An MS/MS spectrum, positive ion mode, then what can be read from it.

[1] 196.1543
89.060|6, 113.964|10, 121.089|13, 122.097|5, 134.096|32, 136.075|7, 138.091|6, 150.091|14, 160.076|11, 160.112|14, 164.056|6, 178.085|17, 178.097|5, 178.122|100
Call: Tentative composition C8H22NO4+. The call may need more than this one scan. RT = 1.0 min

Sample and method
Source given for the study: environmental samples
Acquired on: Q Exactive
Study design: Coastal seawater samples from Algoa Bay, South Africa, collected in 2019, were extracted and profiled by untargeted LC-MS/MS to characterise dissolved organic matter. Runs include DOM samples, Green and Salty sample groups, blanks and pooled QCs.
Preparation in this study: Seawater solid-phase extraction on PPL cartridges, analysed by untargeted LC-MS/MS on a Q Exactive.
Material: coastal sea water DOM
Extract: PPL solid-phase extraction
Data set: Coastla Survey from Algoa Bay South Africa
